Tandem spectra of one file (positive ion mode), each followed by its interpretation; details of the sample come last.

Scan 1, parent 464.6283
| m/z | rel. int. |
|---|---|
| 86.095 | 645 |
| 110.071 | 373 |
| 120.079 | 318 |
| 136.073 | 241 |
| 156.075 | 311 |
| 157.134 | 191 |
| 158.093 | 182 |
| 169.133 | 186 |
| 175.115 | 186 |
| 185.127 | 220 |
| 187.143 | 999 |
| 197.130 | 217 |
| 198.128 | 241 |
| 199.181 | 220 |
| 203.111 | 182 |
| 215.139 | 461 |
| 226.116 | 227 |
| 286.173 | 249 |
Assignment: Fragments with one fitting formula: 169.133 C9H17N2O+, 156.075 C6H10N3O2+, 120.079 C8H10N+, 86.095 C5H12N+. RT 2.1 min.

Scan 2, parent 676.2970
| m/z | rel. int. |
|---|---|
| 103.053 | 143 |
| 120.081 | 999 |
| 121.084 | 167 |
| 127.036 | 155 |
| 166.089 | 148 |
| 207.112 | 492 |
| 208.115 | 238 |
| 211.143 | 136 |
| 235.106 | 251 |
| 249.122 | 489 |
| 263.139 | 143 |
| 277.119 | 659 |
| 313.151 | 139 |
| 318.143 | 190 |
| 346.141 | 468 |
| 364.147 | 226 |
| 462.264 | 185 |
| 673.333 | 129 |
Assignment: Best ion formula, uncertain: C35H42N5O9+. (p = 0.82). RT 2.2 min.
Possible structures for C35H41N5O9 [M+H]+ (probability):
  NC(Cc1ccccc1)C(=O)NC(CCC(=O)O)C(=O)NC(CO)C(=O)NC(Cc1ccccc1)C(=O)NC(Cc1ccccc1)C(=O)O (in silico) 11%
  CC(NC(=O)C(Cc1ccccc1)NC(=O)C(N)CCC(=O)O)C(=O)NC(Cc1ccc(O)cc1)C(=O)NC(Cc1ccccc1)C(=O)O (in silico) 3%
  something else 86%
Assigned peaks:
  364.147 C17H22N3O6+
  318.143 C16H20N3O4+
  277.119 C14H17N2O4+
  263.139 C14H19N2O3+
  249.122 C13H17N2O3+
  235.106 C12H15N2O3+
  211.143 C11H19N2O2+
  207.112 C11H15N2O2+
  127.036 C4H5N3O2+•
  120.081 C8H10N+

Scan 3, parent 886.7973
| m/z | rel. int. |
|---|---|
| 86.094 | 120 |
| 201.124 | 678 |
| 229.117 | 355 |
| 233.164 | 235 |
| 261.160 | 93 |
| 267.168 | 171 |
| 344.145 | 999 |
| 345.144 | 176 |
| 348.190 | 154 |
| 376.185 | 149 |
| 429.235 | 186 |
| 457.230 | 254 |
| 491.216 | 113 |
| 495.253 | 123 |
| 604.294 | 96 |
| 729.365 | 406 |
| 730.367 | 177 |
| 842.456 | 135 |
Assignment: No confident match or formula. RT 2.3 min.

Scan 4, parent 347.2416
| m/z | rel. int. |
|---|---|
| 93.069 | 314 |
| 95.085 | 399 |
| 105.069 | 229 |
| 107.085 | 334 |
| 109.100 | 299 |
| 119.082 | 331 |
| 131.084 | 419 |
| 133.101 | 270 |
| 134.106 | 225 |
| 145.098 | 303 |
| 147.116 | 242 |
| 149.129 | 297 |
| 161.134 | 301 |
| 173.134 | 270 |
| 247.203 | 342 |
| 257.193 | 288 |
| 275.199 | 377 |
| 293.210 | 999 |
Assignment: Likely formula C18H34O6 ([M+H]+, ion C18H35O6+). RT 2.4 min.

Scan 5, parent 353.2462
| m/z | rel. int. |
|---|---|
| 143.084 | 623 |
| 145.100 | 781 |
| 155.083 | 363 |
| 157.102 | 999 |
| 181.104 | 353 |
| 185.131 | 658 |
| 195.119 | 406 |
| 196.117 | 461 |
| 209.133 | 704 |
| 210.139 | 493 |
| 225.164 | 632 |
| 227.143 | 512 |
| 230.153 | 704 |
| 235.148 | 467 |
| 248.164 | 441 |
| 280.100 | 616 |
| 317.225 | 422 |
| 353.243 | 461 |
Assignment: Best ion formula, uncertain: C24H33O2+. Possibly formed in the source. RT 2.5 min.

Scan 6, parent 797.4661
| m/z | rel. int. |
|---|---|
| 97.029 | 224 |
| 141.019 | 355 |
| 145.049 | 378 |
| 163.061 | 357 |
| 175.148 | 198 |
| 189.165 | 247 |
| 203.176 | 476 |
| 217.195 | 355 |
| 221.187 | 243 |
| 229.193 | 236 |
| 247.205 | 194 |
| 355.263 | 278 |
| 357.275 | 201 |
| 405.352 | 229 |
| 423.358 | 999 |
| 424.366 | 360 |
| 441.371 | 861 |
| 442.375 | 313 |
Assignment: [M+H]+ of C42H68O14; a weak lead is Soyasaponin III, CC1(C)CC(O)C2(C)CCC3(C)C(=CCC4C5(C)CCC(OC6OC(C(=O)O)C(O)C(O)C6OC6OC(CO)C(O)C(O)C6O)C(C)(CO)C5CCC43C)C2C1 or something close to it. (p = 0.64). RT 2.7 min.
Possible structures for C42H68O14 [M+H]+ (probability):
  Soyasaponin III, CC1(C)CC(O)C2(C)CCC3(C)C(=CCC4C5(C)CCC(OC6OC(C(=O)O)C(O)C(O)C6OC6OC(CO)C(O)C(O)C6O)C(C)(CO)C5CCC43C)C2C1 64%
  CC1(C)CC2C3=CCC4C5(C)CCC(OC6OC(C(=O)O)C(O)C(O)C6OC6OC(CO)C(O)C(O)C6O)C(C)(CO)C5CCC4(C)C3(C)CCC2(C)CC1O 7%
  something else 29%
Assigned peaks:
  441.371 C30H49O2+
  424.366 C30H48O+•
  423.358 C30H47O+
  357.275 C24H37O2+
  355.263 C24H35O2+
  247.205 C17H27O+
  229.193 C17H25+
  217.195 C16H25+
  175.148 C13H19+
  145.049 C6H9O4+
  97.029 C5H5O2+

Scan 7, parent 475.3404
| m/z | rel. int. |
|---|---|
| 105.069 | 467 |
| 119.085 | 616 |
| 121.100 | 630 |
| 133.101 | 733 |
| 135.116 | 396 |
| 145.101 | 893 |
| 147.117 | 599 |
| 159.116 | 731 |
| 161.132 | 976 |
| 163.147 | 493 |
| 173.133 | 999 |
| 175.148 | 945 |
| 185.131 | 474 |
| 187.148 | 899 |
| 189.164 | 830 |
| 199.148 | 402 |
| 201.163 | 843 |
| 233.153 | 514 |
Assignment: Likely formula C29H46O5 ([M+H]+, ion C29H47O5+). Class: Prenol lipids. (p = 0.92). RT 2.7 min.
Assigned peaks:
  233.153 C15H21O2+
  201.163 C15H21+
  199.148 C15H19+
  189.164 C14H21+
  187.148 C14H19+
  185.131 C14H17+
  175.148 C13H19+
  163.147 C12H19+
  161.132 C12H17+
  159.116 C12H15+
  147.117 C11H15+
  145.101 C11H13+
  135.116 C10H15+
  133.101 C10H13+
  121.100 C9H13+
  119.085 C9H11+
  105.069 C8H9+

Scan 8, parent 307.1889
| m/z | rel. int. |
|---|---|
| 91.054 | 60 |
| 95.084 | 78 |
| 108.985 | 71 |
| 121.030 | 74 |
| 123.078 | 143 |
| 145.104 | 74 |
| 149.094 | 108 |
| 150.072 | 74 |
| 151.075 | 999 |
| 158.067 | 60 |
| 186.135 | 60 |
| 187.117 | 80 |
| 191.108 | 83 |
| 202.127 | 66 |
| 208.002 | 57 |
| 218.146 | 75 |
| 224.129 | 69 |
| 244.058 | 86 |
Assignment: Best ion formula, uncertain: C18H27O4+. (p = 0.55). RT 2.9 min.
Possible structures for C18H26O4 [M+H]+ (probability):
  5'-Carboxy-gamma-chromanol, Cc1c(O)cc2c(c1C)OC(C)(CCCC(C)C(=O)O)CC2 39%
  something else 61%
Assigned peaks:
  151.075 C9H11O2+
  91.054 C7H7+

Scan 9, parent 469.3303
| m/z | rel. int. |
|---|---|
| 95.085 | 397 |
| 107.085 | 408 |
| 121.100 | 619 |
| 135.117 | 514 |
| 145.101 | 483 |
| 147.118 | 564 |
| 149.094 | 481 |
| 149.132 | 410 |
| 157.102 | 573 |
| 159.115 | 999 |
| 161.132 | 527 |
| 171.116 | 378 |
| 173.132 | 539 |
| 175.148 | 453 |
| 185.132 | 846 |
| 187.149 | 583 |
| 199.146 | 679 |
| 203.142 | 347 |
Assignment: Fragments with one fitting formula: 173.132 C13H17+, 171.116 C13H15+, 161.132 C12H17+, 149.132 C11H17+, 145.101 C11H13+, 135.117 C10H15+, 121.100 C9H13+, 107.085 C8H11+, 95.085 C7H11+. RT 3.0 min.

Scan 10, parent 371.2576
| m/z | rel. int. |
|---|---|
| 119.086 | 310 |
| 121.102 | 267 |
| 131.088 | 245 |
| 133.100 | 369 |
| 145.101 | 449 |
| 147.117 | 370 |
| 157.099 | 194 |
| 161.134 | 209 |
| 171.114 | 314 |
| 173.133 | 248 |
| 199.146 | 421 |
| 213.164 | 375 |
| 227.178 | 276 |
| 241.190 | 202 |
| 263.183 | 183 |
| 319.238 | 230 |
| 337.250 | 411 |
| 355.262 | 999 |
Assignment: The ion is C24H35O3+. RT 3.1 min.

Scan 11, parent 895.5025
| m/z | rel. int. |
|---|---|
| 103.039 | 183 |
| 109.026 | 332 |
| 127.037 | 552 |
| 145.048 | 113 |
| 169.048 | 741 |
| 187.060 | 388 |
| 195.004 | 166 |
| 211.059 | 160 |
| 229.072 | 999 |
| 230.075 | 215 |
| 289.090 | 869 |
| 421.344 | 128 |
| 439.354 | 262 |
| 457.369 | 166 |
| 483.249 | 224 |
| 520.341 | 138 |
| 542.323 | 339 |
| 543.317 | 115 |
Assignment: Likely formula C47H74O16 ([M+H]+, ion C47H75O16+). (p = 0.76). RT 3.4 min.
Possible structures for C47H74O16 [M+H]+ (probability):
  CC(=O)OCC1OC(OC2CC3(C)C4C(O)C=C5C(CCC(OC6OCC(OC(C)=O)C(O)C6O)C5(C)C)C4(C)CCC3(CO)C2C(C)CCC=C(C)C)C(O)C(O)C1OC(C)=O (in silico) 4%
  CC(=O)OCC1OC(OC2CC3(C)C4C(O)C=C5C(CCC(OC6OCC(OC(C)=O)C(O)C6O)C5(C)C)C4(C)CCC3(C)C2(O)C(C)CCC=C(C)C)C(O)C(O)C1OC(C)=O (in silico) 3%
  CC(=O)OCC1OC(OC2CC3(C)C4C(O)C=C5C(CCC(OC6OCC(OC(C)=O)C(O)C6O)C5(C)C)C4(C)CCC3(C)C2C(C)CCC=C(C)CO)C(O)C(O)C1OC(C)=O (in silico) 3%
  something else 90%
Assigned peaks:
  543.317 C28H47O10+
  542.323 C32H46O7+•
  483.249 C32H35O4+
  439.354 C30H47O2+
  421.344 C30H45O+
  289.090 C12H17O8+
  211.059 C10H11O5+
  169.048 C8H9O4+
  103.039 C4H7O3+

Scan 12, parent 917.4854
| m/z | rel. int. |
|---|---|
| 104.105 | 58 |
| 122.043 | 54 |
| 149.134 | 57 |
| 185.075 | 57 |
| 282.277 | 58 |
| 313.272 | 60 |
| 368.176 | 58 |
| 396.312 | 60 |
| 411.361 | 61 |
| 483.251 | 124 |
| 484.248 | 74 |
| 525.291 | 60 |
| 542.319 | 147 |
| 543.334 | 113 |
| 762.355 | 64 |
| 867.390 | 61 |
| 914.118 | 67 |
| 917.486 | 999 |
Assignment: Best ion formula, uncertain: C47H74NaO16+. This ion alone may not settle the call. RT 3.4 min.

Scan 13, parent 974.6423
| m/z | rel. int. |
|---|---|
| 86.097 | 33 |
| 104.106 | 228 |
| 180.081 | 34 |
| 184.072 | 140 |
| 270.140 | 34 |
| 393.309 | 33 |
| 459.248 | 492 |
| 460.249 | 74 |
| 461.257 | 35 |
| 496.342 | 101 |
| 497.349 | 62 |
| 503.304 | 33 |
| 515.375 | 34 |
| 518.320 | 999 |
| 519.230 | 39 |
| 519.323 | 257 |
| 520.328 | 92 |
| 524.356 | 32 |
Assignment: Best ion formula, uncertain: C48H98NO14P2+. This ion alone may not settle the call. (p = 0.75). RT 3.6 min.
Assigned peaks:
  518.320 C26H49NO7P+
  459.248 C23H40O7P+
  184.072 C5H15NO4P+
  104.106 C5H14NO+

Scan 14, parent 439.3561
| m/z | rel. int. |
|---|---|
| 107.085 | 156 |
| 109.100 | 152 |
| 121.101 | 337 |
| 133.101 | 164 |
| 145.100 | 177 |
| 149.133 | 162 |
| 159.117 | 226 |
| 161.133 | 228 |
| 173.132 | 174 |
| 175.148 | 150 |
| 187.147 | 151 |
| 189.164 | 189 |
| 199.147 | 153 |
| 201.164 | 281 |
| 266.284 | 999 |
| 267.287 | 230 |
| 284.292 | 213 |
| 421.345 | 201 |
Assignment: The ion is C30H47O2+. (p = 0.99). RT 3.7 min.
Assigned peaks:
  421.345 C30H45O+ loss of H2O
  201.164 C15H21+
  199.147 C15H19+
  189.164 C14H21+
  187.147 C14H19+
  175.148 C13H19+
  173.132 C13H17+
  159.117 C12H15+
  145.100 C11H13+
  133.101 C10H13+
  121.101 C9H13+
  109.100 C8H13+
  107.085 C8H11+

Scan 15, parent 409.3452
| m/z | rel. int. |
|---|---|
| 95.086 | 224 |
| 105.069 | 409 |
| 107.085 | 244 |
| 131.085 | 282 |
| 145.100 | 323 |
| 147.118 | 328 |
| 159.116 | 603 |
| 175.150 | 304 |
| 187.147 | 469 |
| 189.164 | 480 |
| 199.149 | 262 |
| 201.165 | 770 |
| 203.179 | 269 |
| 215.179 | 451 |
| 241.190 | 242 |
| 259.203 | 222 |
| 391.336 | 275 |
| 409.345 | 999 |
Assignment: The ion is C29H45O+. (p = 0.99). RT 4.6 min.
Assigned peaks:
  409.345 C29H45O+ (precursor)
  391.336 C29H43+ loss of H2O
  259.203 C18H27O+
  215.179 C16H23+
  203.179 C15H23+
  187.147 C14H19+
  159.116 C12H15+
  145.100 C11H13+
  131.085 C10H11+
  107.085 C8H11+
  105.069 C8H9+
  95.086 C7H11+

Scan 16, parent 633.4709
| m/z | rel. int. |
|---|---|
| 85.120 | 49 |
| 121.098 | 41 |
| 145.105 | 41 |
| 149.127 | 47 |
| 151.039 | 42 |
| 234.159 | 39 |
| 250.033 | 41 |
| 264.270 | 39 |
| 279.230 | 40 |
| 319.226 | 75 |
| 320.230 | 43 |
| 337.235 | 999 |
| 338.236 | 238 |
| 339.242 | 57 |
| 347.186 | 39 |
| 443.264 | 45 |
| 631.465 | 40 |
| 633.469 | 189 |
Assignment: Best ion formula, uncertain: C36H66NaO7+. (p = 0.71). RT 5.2 min.
Possible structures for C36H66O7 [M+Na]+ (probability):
  CCCCCC=CCC(O)C(O)CCCCCCCC(=O)OC(CCCCCCCC(=O)O)C(O)CC=CCCCCC (in silico) 6%
  CCCCCC=CCC(O)C(O)CCCCCCCC(=O)OC(CC=CCCCCC)C(O)CCCCCCCC(=O)O (in silico) 3%
  CCCCCCC(O)CC=CCCCCCCC(O)C(=O)OC(CCCCCCC=CCC(O)CCCCCC)C(=O)O (in silico) 3%
  something else 88%
Assigned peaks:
  337.235 C20H33O4+
  319.226 C20H31O3+

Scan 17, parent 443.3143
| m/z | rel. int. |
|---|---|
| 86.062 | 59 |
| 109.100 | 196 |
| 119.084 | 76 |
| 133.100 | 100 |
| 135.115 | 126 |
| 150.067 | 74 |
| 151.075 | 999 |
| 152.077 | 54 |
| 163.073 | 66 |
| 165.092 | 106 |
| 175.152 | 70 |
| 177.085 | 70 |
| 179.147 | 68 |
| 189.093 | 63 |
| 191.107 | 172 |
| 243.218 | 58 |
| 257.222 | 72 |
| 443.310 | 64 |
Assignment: Best ion formula, uncertain: C28H43O4+. Class: Prenol lipids. (p = 0.80). RT 5.2 min.
Possible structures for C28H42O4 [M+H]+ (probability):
  CC(=CCCC(C)=CCCC1(C)CCc2cc(O)c(C)c(C)c2O1)CCC=C(CO)CO 23%
  atomaric acid, COc1cc(C)c(O)c(CC2(C)C(C)CCC3(C)C(CCC(=O)O)C(=C(C)C)CCC23)c1 13%
  COc1cc(C)c2c(c1)CCC(C)(CCC=C(C)CCC=C(C)CCCC(C)C(=O)O)O2 11%
  CC(=CCCC1(C)CCc2c(C)c(O)cc(C)c2O1)CCC=C(C)CCCC(C)C(=O)O 11%
  something else 42%
Assigned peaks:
  443.310 C28H43O4+ (precursor)
  151.075 C9H11O2+
  133.100 C10H13+
  119.084 C9H11+
  109.100 C8H13+

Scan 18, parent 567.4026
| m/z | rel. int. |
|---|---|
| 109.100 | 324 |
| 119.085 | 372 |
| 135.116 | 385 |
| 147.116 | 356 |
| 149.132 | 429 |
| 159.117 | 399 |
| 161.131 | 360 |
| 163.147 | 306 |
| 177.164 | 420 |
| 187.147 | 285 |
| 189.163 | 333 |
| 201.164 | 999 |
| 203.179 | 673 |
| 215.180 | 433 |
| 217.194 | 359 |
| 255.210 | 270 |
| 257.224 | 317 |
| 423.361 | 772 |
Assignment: Best ion formula, uncertain: C36H55O5+. (p = 0.88). RT 5.2 min.
Possible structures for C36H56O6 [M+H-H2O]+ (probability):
  CC1=C(O)C(=O)CC(OC2CC(C)(C)CC3C4=CCC5C6(C)CCC(O)C(C)(CO)C6CCC5(C)C4(C)CCC23C)O1 14%
  something else 86%
Assigned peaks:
  423.361 C30H47O+
  257.224 C19H29+
  255.210 C19H27+
  217.194 C16H25+
  203.179 C15H23+
  201.164 C15H21+
  189.163 C14H21+
  187.147 C14H19+
  177.164 C13H21+
  163.147 C12H19+
  161.131 C12H17+
  159.117 C12H15+
  149.132 C11H17+
  147.116 C11H15+
  135.116 C10H15+
  119.085 C9H11+
  109.100 C8H13+

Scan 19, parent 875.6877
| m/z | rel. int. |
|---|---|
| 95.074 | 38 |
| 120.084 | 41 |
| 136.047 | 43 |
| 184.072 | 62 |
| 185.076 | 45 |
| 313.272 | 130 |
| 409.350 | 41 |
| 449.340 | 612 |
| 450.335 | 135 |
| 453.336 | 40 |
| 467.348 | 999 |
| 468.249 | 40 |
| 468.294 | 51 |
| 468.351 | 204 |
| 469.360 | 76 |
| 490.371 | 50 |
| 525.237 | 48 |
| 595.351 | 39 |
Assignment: Best ion formula, uncertain: C58H92NaO4+. This ion alone may not settle the call. (p = 0.83). RT 6.1 min.
Assigned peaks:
  453.336 C30H45O3+
  449.340 C31H45O2+
  313.272 C19H37O3+

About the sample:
Species: Mus musculus
Acquired on: impact
Study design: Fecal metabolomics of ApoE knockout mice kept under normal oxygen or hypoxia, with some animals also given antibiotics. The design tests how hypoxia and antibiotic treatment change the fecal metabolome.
Material: feces
Genotype: ApoE knockout
Study: ApoE-Knockout Mice Hypoxia Antibiotics
Tags: Fecal, Mouse, Hypoxia
MassIVE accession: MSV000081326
